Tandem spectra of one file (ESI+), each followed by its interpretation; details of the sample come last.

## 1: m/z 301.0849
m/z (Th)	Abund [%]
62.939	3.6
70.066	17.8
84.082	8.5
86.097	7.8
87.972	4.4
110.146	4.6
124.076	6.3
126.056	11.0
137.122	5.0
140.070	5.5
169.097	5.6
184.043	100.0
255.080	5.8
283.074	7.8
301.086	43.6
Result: Ion formula probably C12H17N2O5S+. Eluted at 94 s.
Fragment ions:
m/z 301.086 C12H17N2O5S+ (precursor)
m/z 283.074 C12H15N2O4S+
m/z 255.080 C11H15N2O3S+
m/z 184.043 C8H10NO2S+
m/z 169.097 C8H13N2O2+
m/z 140.070 C7H10NO2+
m/z 126.056 C6H8NO2+
m/z 124.076 C7H10NO+
m/z 86.097 C5H12N+
m/z 84.082 C5H10N+
m/z 70.066 C4H8N+

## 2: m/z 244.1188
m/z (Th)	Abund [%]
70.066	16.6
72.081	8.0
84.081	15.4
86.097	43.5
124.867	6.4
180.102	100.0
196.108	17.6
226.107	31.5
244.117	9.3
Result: Likely formula C11H17NO5 ([M+H]+, ion C11H18NO5+). Eluted at 98 s.
Fragment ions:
m/z 244.117 C11H18NO5+ (precursor)
m/z 180.102 C10H14NO2+
m/z 86.097 C5H12N+
m/z 84.081 C5H10N+
m/z 72.081 C4H10N+
m/z 70.066 C4H8N+

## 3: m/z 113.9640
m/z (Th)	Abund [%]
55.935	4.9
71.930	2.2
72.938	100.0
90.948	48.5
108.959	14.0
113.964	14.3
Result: Reads as iron adduct ion (FeC2H4NO+). Eluted at 102 s.

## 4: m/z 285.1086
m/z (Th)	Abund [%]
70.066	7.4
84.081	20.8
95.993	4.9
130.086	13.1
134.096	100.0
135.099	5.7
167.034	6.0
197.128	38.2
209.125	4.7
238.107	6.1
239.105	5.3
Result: Low-mass fragments fit 130.086 C6H12NO2+, 84.081 C5H10N+. Formula candidates: C12H17N2O6+ (71% of fragment height). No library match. Eluted at 104 s.

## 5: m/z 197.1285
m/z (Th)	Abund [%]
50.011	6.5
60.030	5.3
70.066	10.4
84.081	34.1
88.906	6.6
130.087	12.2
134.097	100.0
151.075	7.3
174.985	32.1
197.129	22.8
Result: Tentatively alpha-Amino-1H-pyrrole-1-hexanoic acid, NC(CCCCn1cccc1)C(=O)O (C10H16N2O2, [M+H]+). Eluted at 106 s.
Candidates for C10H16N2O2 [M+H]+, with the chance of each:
0.53 alpha-Amino-1H-pyrrole-1-hexanoic acid, NC(CCCCn1cccc1)C(=O)O
0.04 Amyclenomycin, NC1C=CC(CCC(N)C(=O)O)C=C1
0.43 none of these
Fragment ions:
m/z 197.129 C10H17N2O2+ (precursor)
m/z 151.075 C9H11O2+
m/z 134.097 C9H12N+
m/z 130.087 C6H12NO2+
m/z 84.081 C5H10N+
m/z 70.066 C4H8N+

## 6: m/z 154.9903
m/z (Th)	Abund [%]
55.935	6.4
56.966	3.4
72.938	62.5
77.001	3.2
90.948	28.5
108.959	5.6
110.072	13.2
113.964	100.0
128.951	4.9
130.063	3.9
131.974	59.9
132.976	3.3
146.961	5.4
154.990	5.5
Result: Reads as inorganic or metal-containing ion. Eluted at 107 s.

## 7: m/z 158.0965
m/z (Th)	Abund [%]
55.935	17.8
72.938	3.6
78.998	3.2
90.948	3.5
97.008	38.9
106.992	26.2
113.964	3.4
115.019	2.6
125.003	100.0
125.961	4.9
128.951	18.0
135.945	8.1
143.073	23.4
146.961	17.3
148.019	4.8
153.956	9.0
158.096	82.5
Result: Ion formula C11H12N+; adduct and structure open. May be an in-source fragment. Much of the strong signal is not assigned to this ion. Eluted at 107 s.

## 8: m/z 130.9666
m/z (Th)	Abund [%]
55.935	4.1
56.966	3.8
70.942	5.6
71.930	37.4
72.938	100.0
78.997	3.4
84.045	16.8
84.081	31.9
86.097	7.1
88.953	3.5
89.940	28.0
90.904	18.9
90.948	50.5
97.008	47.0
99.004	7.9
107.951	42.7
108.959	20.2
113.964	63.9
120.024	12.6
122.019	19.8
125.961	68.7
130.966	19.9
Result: Reads as inorganic or metal-containing ion. Eluted at 107 s.

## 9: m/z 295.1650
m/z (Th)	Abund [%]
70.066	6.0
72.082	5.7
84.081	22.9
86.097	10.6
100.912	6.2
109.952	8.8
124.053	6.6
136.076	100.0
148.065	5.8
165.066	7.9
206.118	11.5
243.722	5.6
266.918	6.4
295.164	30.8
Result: Likely H-Tyr-Ile-OH, CCC(C)C(NC(=O)C(N)Cc1ccc(O)cc1)C(=O)O or a close isomer (C15H22N2O4, [M+H]+). Eluted at 107 s.
Candidates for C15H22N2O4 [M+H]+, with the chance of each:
0.11 H-Tyr-Ile-OH, CCC(C)C(NC(=O)C(N)Cc1ccc(O)cc1)C(=O)O
0.09 H-Tyr-Leu-OH, CC(C)CC(NC(=O)C(N)Cc1ccc(O)cc1)C(=O)O
0.80 none of these
Fragment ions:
m/z 295.164 C15H23N2O4+ (precursor)
m/z 206.118 C12H16NO2+
m/z 165.066 C8H9N2O2+
m/z 136.076 C8H10NO+
m/z 86.097 C5H12N+
m/z 84.081 C5H10N+
m/z 72.082 C4H10N+
m/z 70.066 C4H8N+

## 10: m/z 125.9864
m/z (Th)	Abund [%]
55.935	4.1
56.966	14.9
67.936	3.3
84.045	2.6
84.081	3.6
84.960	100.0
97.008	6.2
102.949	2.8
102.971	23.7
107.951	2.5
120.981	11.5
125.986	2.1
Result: Reads as calcium adduct ion (CaC3H4NO2+). Eluted at 109 s.

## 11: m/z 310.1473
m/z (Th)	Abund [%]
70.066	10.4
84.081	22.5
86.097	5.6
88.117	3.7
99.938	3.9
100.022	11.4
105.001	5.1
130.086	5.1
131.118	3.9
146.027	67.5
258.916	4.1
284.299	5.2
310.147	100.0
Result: Formula candidates: C16H24NO3S+ (66% of fragment height). If right, neutral C16H23NO3S, [M+H]+. Assuming C16H24NO3S+: main product ions: 146.027 C5H8NO2S+, 130.086 C6H12NO2+, 105.001 C3H5O2S+, 100.022 C4H6NS+, 86.097 C5H12N+, 84.081 C5H10N+, 70.066 C4H8N+. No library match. Eluted at 113 s.

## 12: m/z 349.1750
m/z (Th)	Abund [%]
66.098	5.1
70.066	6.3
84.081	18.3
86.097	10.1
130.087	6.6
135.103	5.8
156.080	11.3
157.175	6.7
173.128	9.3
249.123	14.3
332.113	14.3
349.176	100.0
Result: Ion formula probably C18H25N2O5+. This scan alone may not settle the call. Eluted at 113 s.
Fragment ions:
m/z 349.176 C18H25N2O5+ (precursor)
m/z 249.123 C13H17N2O3+
m/z 173.128 C8H17N2O2+
m/z 156.080 C11H10N+
m/z 130.087 C6H12NO2+
m/z 86.097 C5H12N+
m/z 84.081 C5H10N+
m/z 70.066 C4H8N+

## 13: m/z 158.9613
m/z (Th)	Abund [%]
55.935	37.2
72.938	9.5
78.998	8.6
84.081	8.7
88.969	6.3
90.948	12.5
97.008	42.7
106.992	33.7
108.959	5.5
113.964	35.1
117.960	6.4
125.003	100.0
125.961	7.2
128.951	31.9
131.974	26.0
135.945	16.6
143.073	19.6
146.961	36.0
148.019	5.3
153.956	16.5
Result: Reads as inorganic or metal-containing ion. Eluted at 114 s.

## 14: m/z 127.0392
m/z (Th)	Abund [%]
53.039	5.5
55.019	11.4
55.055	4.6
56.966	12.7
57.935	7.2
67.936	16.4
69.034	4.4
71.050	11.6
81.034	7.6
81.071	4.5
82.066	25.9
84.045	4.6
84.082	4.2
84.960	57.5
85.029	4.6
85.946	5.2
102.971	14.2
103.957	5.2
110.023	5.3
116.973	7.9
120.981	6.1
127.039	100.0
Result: Ion formula probably C6H7O3+. This scan alone may not settle the call. Eluted at 116 s.

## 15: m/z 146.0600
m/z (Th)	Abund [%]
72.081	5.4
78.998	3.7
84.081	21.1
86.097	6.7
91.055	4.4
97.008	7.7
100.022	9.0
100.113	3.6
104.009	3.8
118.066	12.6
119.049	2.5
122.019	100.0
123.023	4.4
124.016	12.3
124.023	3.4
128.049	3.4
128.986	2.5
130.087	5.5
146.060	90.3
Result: Ion formula C9H8NO+; adduct and structure open. May be an in-source fragment. Much of the strong signal is not assigned to this ion. Eluted at 117 s.

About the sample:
Sample origin: Rattus norvegicus
Mass spectrometer: Q Exactive
Treatment: prebiotic diet (GOS and polydextrose)
Time: time point 1
Strain: Sprague Dawley
Material: feces
Method: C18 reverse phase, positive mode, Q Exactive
Extract: methanol-water methanol-water (1:1)
Latitude and longitude as deposited: 42.06 N, 87.67 W
Project: ONR Primary - Stool and Plasma
